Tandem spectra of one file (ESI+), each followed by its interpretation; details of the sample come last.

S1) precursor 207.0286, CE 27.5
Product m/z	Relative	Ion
65.039	1
79.055	2
89.039	3	C7H5+
91.055	15	C7H7+
95.050	2
105.034	3	C7H5O+
105.070	3
107.049	2	C7H7O+ (loss of C3O4)
118.041	2
119.049	11	C8H7O+ (loss of C2O4)
119.086	2
121.065	2
123.044	1
128.062	1
129.070	2
131.049	3
131.086	1
133.028	4	C8H5O2+ (loss of C2H2O3)
146.036	1
146.073	3
147.044	9
147.117	1
148.052	2
149.096	3
151.039	6	C8H7O3+ (loss of C2O2)
161.023	5	C9H5O3+ (loss of CH2O2)
161.060	36
161.096	8
163.039	9	C9H7O3+ (loss of CO2)
175.039	9
179.034	13	C9H7O4+ (loss of CO)
179.069	1
189.018	1
189.091	7
189.127	1
207.029	100	precursor
-> Ion formula C10H7O5+; adduct and structure open.

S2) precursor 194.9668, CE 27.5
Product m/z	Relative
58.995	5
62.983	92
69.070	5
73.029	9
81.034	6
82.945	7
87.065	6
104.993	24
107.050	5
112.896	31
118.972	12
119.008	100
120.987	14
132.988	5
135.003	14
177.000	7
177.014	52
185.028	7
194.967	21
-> No confident match or formula.

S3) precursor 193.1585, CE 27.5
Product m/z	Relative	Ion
55.055	9	C4H7+
56.966	8
67.055	16	C5H7+
69.071	7	C5H9+
71.050	5	C4H7O+
79.055	13	C6H7+
81.070	40	C6H9+
83.086	10	C6H11+
91.055	19	C7H7+
93.070	37	C7H9+
95.050	7	C6H7O+ (loss of C7H14)
95.086	34	C7H11+ (loss of C6H10O)
105.070	31	C8H9+ (loss of C5H12O)
107.086	55	C8H11+ (loss of C5H10O)
109.065	9	C7H9O+ (loss of C6H12)
109.101	17	C8H13+ (loss of C5H8O)
111.081	43	C7H11O+ (loss of C6H10)
119.086	45	C9H11+ (loss of C4H10O)
121.101	10	C9H13+ (loss of C4H8O)
123.080	15	C8H11O+ (loss of C5H10)
123.117	11	C9H15+ (loss of C4H6O)
133.028	5
133.065	8
133.101	53	C10H13+ (loss of C3H8O)
135.117	100	C10H15+ (loss of C3H6O)
137.060	4
137.096	19	C9H13O+ (loss of C4H8)
146.974	41
146.996	7
147.117	9	C11H15+ (loss of C2H6O)
149.133	4
161.060	7
169.990	17
175.148	70	C13H19+ (loss of H2O)
189.043	4
193.159	71	precursor
-> Likely formula C13H20O ([M+H]+, ion C13H21O+).
Candidates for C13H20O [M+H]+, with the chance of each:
  Ionone, CC(=O)C=CC1C(C)=CCCC1(C)C, p=9%
  1-(3-methyl-6-prop-1-en-2-ylcyclohex-2-en-1-yl)propan-2-one, C=C(C)C1CCC(C)=CC1CC(C)=O, p=5%
  pseudoionone, CC(=O)C=CC=C(C)CCC=C(C)C, p=4%
  none of these, p=82%

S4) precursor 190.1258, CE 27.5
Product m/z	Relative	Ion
57.071	24	C4H9+
59.991	5	CH2NS+
78.001	41	CH4NOS+
79.055	1
81.071	1
86.097	10	C5H12N+
92.017	1
107.086	2
133.101	1
134.063	47	C5H12NOS+ (loss of C4H8)
148.079	3	C6H14NOS+ (loss of C3H6)
190.126	100	precursor
-> Likely formula C9H19NOS ([M+H]+, ion C9H20NOS+).

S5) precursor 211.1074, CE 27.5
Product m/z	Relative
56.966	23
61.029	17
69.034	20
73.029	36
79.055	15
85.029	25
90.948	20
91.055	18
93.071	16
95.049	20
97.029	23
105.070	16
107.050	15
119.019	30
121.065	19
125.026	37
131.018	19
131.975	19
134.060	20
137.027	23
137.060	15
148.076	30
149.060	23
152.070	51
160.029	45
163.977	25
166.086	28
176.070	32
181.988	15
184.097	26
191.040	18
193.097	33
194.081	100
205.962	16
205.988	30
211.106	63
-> Losses from the precursor: NH3 to 194.081, H2O to 193.097, H2O + NH3 to 176.070, CH3NO to 166.086. By mass alone: 152.070 C8H10NO2+, 121.065 C8H9O+, 107.050 C7H7O+, 105.070 C8H9+, 97.029 C5H5O2+, 95.049 C6H7O+, 91.055 C7H7+, 85.029 C4H5O2+. Often a marker: 91.055 (benzyl or tropylium); isomers are possible.

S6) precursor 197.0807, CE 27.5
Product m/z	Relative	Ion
55.019	3
65.039	2
67.055	2
69.071	3
70.959	9
72.938	6
73.029	20	C3H5O2+
88.969	2
91.055	4
110.037	3
111.044	2
111.985	7
113.082	3
125.060	14	C7H9O2+ (loss of C3H4O2)
129.995	5
132.958	9
141.055	5	C7H9O3+ (loss of C3H4O)
149.059	4
150.969	28
151.039	100	C8H7O3+ (loss of C2H6O)
151.074	3
155.974	8
173.985	18
179.070	19	C10H11O3+ (loss of H2O)
197.082	5	precursor
-> Tentatively beta-Hydroxypropiovanillone, COc1cc(C(=O)CCO)ccc1O (C10H12O4, [M+H]+).
Candidates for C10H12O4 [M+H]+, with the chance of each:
  beta-Hydroxypropiovanillone, COc1cc(C(=O)CCO)ccc1O, p=62%
  none of these, p=38%

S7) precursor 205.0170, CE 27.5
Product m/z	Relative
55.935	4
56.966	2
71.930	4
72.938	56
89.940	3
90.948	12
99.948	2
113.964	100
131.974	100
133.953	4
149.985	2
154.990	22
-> Likely inorganic or metal-containing ion.

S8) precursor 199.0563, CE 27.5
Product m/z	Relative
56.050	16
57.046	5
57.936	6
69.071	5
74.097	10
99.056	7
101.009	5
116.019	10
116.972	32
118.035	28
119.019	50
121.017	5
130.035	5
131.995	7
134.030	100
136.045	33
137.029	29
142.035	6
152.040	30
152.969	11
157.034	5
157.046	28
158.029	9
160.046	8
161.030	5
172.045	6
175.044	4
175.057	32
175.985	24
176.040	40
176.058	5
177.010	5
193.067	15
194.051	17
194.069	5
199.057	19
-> Losses from the precursor: C2H2O to 157.046.

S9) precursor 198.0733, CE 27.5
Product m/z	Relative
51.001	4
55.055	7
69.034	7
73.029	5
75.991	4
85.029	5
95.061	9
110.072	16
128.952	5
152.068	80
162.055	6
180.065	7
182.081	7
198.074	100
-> Losses from the precursor: CH2O2 to 152.068. By mass alone: 85.029 C4H5O2+. Formula candidates: C7H13NNaO4+, score 0.10.

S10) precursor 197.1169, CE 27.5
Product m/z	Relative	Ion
55.055	3
67.055	3
69.071	5	C5H9+
70.959	10
72.938	7
79.055	7	C6H7+
81.070	8	C6H9+
88.969	3
91.055	14	C7H7+
93.070	19	C7H9+
95.086	5	C7H11+
105.070	30	C8H9+ (loss of C3H8O3)
107.086	100	C8H11+ (loss of C3H6O3)
109.065	6	C7H9O+ (loss of C4H8O2)
109.101	5	C8H13+ (loss of C3H4O3)
111.984	9
119.086	15	C9H11+ (loss of C2H6O3)
121.101	14	C9H13+ (loss of C2H4O3)
123.117	4
129.995	7
131.085	5	C10H11+ (loss of CH6O3)
132.958	13
133.101	59	C10H13+ (loss of CH2O2 + H2O)
135.116	4
137.060	3
137.096	3
139.075	5	C8H11O2+ (loss of C3H6O)
149.096	9	C10H13O+ (loss of CH4O2)
150.969	31
151.112	18	C10H15O+ (loss of CH2O2)
155.974	8
161.096	17	C11H13O+ (loss of 2 H2O)
167.107	27	C10H15O2+ (loss of CH2O)
173.985	19
179.106	40	C11H15O2+ (loss of H2O)
197.117	47	precursor
-> Likely Loliolide, CC1(C)CC(O)CC2(C)OC(=O)C=C12 (C11H16O3, [M+H]+).
Candidates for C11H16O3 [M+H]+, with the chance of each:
  Loliolide, CC1(C)CC(O)CC2(C)OC(=O)C=C12, p=73%
  CC1C2CC(C1CO)C1C(=O)OCC21, p=5%
  none of these, p=22%

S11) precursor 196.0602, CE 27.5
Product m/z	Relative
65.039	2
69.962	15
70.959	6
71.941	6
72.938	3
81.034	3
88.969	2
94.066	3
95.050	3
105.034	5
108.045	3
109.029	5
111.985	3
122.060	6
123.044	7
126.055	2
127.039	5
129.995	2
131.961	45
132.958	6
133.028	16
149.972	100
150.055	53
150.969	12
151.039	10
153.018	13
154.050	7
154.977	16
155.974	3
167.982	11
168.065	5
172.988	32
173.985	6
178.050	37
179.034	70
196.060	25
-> Ion formula C9H10NO4+; adduct and structure open. Some main peaks are unassigned, so the spectrum may be mixed.

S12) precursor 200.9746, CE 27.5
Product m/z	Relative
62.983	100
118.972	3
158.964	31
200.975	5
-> Likely inorganic or metal-containing ion.

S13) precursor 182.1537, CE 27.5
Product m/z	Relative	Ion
55.055	8	C4H7+
57.071	4	C4H9+
58.030	37	C2H4NO+
67.055	23	C5H7+
69.071	70	C5H9+
70.066	3	C4H8N+
79.055	8	C6H7+
81.070	22	C6H9+
83.086	7	C6H11+ (loss of C5H9NO)
84.081	11	C5H10N+ (loss of C6H10O)
91.055	6	C7H7+ (loss of C4H13NO)
93.070	11	C7H9+ (loss of C4H11NO)
95.049	3	C6H7O+ (loss of C5H13N)
95.086	7	C7H11+ (loss of C4H9NO)
97.065	4	C6H9O+ (loss of C5H11N)
98.096	3
98.976	5
100.076	6	C5H10NO+ (loss of C6H10)
105.070	14	C8H9+ (loss of C3H11NO)
107.086	21	C8H11+ (loss of C3H9NO)
109.101	54	C8H13+ (loss of C3H7NO)
112.076	4	C6H10NO+ (loss of C5H10)
114.092	13	C6H12NO+ (loss of C5H8)
116.986	4
123.117	9	C9H15+ (loss of C2H5NO)
126.091	14	C7H12NO+ (loss of C4H8)
133.101	28	C10H13+ (loss of CH7NO)
134.996	4
135.117	22	C10H15+ (loss of CH5NO)
138.128	22	C9H16N+ (loss of C2H4O)
147.117	5	C11H15+ (loss of H2O + NH3)
151.112	9	C10H15O+ (loss of CH5N)
153.127	13	C10H17O+ (loss of CH3N)
164.143	3	C11H18N+ (loss of H2O)
165.127	4	C11H17O+ (loss of NH3)
182.154	100	precursor
-> Likely formula C11H19NO ([M+H]+, ion C11H20NO+).

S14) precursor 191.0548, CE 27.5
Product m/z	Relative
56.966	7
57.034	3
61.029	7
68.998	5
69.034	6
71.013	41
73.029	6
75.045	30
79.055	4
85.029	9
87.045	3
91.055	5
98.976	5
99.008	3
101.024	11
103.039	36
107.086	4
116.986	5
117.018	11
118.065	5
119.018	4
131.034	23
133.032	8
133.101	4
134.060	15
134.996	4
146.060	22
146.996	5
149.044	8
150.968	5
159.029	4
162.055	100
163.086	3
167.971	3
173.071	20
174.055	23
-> Ion formula C7H11O6+; adduct and structure open. Some main peaks are unassigned, so the spectrum may be mixed.

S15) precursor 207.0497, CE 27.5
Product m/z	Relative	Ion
55.019	49	C3H3O+
56.966	29
57.034	82	C3H5O+
61.029	23	C2H5O2+
67.055	24	C5H7+
69.034	33	C4H5O+
71.014	39	C3H3O2+
73.029	52	C3H5O2+
81.071	29
83.013	21	C4H3O2+
85.029	51	C4H5O2+
87.045	39	C4H7O2+
91.055	43
93.070	20
95.086	30
97.029	21	C5H5O2+
99.008	30	C4H3O3+
101.024	100	C4H5O3+
105.070	33
107.086	27
115.039	93	C5H7O3+ (loss of C2H4O4)
119.018	26
119.050	26
119.086	23
120.045	25
123.081	24
128.023	22
129.018	48	C5H5O4+ (loss of C2H6O3)
131.034	20	C5H7O4+ (loss of C2H4O3)
137.096	24
143.034	32	C6H7O4+ (loss of CH2O2 + H2O)
147.029	33	C5H7O5+ (loss of C2H4O2)
147.044	25
157.013	64	C6H5O5+ (loss of CH6O2)
175.040	22
190.050	75
-> Likely formula C7H10O7 ([M+H]+, ion C7H11O7+).

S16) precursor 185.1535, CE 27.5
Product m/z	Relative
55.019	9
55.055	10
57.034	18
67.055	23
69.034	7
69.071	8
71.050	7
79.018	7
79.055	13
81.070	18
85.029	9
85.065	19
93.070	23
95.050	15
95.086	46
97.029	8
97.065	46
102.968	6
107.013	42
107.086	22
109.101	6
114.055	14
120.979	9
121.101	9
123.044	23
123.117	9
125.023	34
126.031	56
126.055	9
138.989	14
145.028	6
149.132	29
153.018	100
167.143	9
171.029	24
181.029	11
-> Likely formula C11H20O2 ([M+H]+, ion C11H21O2+). Some main peaks are unassigned, so the spectrum may be mixed.
